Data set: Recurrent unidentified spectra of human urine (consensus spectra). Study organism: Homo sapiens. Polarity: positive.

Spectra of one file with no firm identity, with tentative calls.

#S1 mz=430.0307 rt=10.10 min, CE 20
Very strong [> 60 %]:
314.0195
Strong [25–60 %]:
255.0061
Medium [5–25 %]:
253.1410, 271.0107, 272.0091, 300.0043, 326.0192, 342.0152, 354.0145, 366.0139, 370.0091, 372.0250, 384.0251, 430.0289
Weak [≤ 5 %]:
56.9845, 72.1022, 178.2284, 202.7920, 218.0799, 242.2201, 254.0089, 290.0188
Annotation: Unknown.

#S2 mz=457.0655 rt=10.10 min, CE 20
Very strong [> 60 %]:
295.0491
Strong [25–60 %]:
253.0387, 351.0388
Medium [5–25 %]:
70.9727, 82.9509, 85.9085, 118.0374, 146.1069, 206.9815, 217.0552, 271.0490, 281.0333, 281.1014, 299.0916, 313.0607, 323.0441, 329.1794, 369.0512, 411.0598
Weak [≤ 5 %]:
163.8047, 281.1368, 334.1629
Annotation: Losses from the precursor: CH2O2 to 411.0598, C6H8O6 to 281.0333.

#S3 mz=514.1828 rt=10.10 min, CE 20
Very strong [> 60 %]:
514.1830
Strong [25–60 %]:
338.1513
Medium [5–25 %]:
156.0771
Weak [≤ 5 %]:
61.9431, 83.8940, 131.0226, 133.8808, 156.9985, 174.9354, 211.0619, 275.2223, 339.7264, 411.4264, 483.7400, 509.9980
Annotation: Ion formula probably C23H30NO12+. What was isolated is the M+2 isotope of that ion.

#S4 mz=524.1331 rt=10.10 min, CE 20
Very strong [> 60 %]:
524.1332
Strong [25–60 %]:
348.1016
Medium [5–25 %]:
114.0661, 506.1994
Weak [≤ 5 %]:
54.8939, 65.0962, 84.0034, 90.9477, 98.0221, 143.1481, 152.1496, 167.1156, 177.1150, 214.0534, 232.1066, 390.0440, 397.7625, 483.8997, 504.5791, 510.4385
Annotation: Losses from the precursor: C6H8O6 to 348.1016. Low-mass fragments fit 114.0661 C4H8N3O+.

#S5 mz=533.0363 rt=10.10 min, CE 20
Very strong [> 60 %]:
453.0796 [C21H18NaO10+ loss of SO3]
Strong [25–60 %]:
277.0474 [C15H10NaO4+], 357.0043 [C15H10NaO7S+], 533.0376 [precursor]
Weak [≤ 5 %]:
167.9518, 326.9397, 364.1422, 393.9685, 415.3276, 461.0197, 468.2451
Annotation: Ion formula probably C21H18NaO13S+.
Chance of each structure for C21H18O13S [M+Na]+: Daidzein 7-glucuronide-4'-sulfate, O=C(O)C1OC(Oc2ccc3c(=O)c(-c4ccc(OS(=O)(=O)O)cc4)coc3c2)C(O)C(O)C1O, p=7% | Daidzein 4'-glucuronide-7-sulfate, O=C(O)C1OC(Oc2ccc(-c3coc4cc(OS(=O)(=O)O)ccc4c3=O)cc2)C(O)C(O)C1O, p=6% | something else, p=87%

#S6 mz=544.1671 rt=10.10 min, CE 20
Very strong [> 60 %]:
177.0548 [C10H9O3+]
Strong [25–60 %]:
351.1075 [C17H19O8+]
Weak [≤ 5 %]:
71.0240, 81.0984, 110.0484, 158.0547, 188.7940, 199.9680 [C2H2NO10+], 265.3192, 277.8694, 321.9861
Annotation: Ion formula probably C23H30NO14+.

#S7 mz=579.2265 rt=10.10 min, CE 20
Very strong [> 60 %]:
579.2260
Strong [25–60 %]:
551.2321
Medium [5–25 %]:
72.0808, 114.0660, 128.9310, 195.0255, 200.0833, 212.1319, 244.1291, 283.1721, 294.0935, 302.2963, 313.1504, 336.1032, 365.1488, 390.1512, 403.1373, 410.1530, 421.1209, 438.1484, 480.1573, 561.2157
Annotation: Losses from the precursor: H2O to 561.2157, CO to 551.2321. Low-mass fragments fit 114.0660 C4H8N3O+, 72.0808 C4H10N+.

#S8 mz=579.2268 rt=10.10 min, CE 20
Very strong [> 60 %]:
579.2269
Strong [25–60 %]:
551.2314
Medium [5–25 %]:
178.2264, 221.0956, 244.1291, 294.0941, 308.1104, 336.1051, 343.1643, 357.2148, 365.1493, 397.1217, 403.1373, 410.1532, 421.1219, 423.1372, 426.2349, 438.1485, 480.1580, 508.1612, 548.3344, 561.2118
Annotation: Losses from the precursor: CO to 551.2314.

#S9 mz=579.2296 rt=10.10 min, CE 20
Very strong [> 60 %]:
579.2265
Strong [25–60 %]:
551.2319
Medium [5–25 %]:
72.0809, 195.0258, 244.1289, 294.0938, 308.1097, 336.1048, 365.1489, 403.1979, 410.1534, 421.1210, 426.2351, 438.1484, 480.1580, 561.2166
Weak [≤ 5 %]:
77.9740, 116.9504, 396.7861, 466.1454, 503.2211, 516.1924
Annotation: Losses from the precursor: C6H8O6 to 403.1979. Low-mass fragments fit 72.0809 C4H10N+.

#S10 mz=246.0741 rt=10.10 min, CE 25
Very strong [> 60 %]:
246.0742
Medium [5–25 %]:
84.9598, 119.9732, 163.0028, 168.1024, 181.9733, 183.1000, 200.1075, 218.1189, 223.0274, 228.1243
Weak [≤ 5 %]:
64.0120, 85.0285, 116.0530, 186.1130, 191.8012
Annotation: Low-mass fragments fit 85.0285 C4H5O2+.

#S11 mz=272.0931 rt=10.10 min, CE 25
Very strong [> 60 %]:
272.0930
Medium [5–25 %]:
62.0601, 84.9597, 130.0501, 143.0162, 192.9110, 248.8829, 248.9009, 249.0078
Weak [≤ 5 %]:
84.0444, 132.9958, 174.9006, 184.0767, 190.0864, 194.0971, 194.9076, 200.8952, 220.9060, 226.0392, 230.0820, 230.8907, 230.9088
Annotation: Composition C10H19NNaO4S+; not identified further. Another ion of the same compound would help confirm this.

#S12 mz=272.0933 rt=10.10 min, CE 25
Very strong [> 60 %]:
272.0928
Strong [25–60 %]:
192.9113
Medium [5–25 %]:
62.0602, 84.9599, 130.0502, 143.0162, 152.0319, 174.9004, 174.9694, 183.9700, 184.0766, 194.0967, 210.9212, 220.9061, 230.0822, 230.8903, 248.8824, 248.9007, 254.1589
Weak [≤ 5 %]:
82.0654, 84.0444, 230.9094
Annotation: Composition C10H19NNaO4S+; not identified further. Another ion of the same compound would help confirm this.

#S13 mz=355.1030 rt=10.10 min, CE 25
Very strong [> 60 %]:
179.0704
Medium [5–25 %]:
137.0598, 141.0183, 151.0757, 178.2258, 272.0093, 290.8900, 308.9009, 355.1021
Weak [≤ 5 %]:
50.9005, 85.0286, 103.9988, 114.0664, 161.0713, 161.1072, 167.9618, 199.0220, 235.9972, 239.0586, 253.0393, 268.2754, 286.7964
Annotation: Losses from the precursor: C6H8O6 to 179.0704. Low-mass fragments fit 151.0757 C9H11O2+, 141.0183 C6H5O4+.

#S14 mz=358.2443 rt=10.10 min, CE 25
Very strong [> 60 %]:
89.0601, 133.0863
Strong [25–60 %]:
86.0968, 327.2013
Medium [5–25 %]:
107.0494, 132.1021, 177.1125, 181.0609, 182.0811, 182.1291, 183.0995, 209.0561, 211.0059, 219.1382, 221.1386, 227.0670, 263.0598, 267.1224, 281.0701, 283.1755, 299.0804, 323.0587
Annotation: Losses from the precursor: CH5N to 327.2013. Low-mass fragments fit 133.0863 C6H13O3+, 132.1021 C6H14NO2+, 107.0494 C7H7O+, 89.0601 C4H9O2+, 86.0968 C5H12N+. Possible markers: 133.0863 (polyethylene glycol unit), 89.0601 (polyethylene glycol unit), 86.0968 (leucine or isoleucine immonium).

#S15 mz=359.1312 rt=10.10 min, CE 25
Very strong [> 60 %]:
183.0991 [C8H16NaO3+]
Medium [5–25 %]:
199.0214 [C6H8NaO6+]
Weak [≤ 5 %]:
270.0793, 308.9020, 359.1288 [precursor]
Annotation: Likely formula C14H24O9 ([M+Na]+, ion C14H24NaO9+). This scan alone may not settle the call.

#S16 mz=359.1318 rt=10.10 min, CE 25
Very strong [> 60 %]:
183.0994 [C8H16NaO3+]
Medium [5–25 %]:
199.0219 [C6H8NaO6+]
Weak [≤ 5 %]:
86.0965, 165.0908, 178.2283, 182.0815, 270.0788, 359.1314 [precursor]
Annotation: Likely formula C14H24O9 ([M+Na]+, ion C14H24NaO9+). This scan alone may not settle the call.

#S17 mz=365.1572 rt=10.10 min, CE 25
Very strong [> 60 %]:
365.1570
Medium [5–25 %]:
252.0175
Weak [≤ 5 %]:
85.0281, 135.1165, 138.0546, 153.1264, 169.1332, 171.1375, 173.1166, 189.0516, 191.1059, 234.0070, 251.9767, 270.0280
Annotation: Composition C14H30KO8+; not identified further. Another ion of the same compound would help confirm this.

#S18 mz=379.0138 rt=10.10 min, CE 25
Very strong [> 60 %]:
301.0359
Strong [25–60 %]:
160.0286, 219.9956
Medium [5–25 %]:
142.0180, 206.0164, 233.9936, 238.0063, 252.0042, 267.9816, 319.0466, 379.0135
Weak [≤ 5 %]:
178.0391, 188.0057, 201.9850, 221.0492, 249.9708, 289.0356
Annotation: Likely metal adduct ion.

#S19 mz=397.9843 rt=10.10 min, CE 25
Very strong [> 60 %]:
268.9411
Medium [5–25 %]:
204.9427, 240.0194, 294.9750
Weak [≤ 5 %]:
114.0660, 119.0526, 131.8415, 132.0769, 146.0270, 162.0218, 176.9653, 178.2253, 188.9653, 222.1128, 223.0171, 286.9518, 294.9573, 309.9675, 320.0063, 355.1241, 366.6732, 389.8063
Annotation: Likely inorganic or metal-containing ion.

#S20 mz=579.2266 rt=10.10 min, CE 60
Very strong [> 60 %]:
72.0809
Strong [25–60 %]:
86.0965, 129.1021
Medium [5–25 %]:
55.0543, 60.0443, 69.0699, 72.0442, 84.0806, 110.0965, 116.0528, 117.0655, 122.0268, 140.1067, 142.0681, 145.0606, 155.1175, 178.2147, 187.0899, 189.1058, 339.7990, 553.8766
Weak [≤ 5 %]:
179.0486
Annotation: Low-mass fragments fit 145.0606 C5H9N2O3+, 129.1021 C6H13N2O+, 110.0965 C7H12N+, 86.0965 C5H12N+, 84.0806 C5H10N+, 72.0809 C4H10N+, 72.0442 C3H6NO+, 69.0699 C5H9+, 60.0443 C2H6NO+, 55.0543 C4H7+. Possible markers: 86.0965 (leucine or isoleucine immonium).

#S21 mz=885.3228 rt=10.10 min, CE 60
Very strong [> 60 %]:
70.0652 [C4H8N+], 136.0757 [C8H10NO+]
Strong [25–60 %]:
112.0869 [C5H10N3+]
Medium [5–25 %]:
76.0215 [C2H6NS+], 86.0966 [C5H12N+], 88.0391 [C3H6NO2+], 91.0543 [C7H7+], 95.0602 [C5H7N2+], 115.0864 [C5H11N2O+], 119.0490 [C8H7O+], 122.0268 [C3H8NO2S+], 139.0495, 157.0605 [C6H9N2O3+], 185.0549, 216.0657, 225.1706 [C11H21N4O+], 251.1018
Weak [≤ 5 %]:
140.0816 [C6H10N3O+], 142.0498 [C6H8NO3+], 146.0596 [C9H8NO+], 332.0550, 854.5924
Annotation: Ion formula probably C35H53N10O13S2+.

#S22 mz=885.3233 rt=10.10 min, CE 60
Very strong [> 60 %]:
70.0653 [C4H8N+], 136.0758 [C8H10NO+]
Strong [25–60 %]:
86.0966 [C5H12N+], 112.0870 [C5H10N3+]
Medium [5–25 %]:
88.0391 [C3H6NO2+], 91.0542 [C7H7+], 95.0602 [C5H7N2+], 113.9407, 115.0863 [C5H11N2O+], 119.0491 [C8H7O+], 122.0267 [C3H8NO2S+], 183.1492 [C10H19N2O+], 185.0557 [C7H9N2O4+], 203.0351, 215.9913, 225.1707 [C11H21N4O+], 251.1023 [C12H15N2O4+], 303.1442, 591.4139 [C33H51N8O2+], 646.2370
Weak [≤ 5 %]:
108.9303, 287.8702
Annotation: Ion formula probably C35H53N10O13S2+.
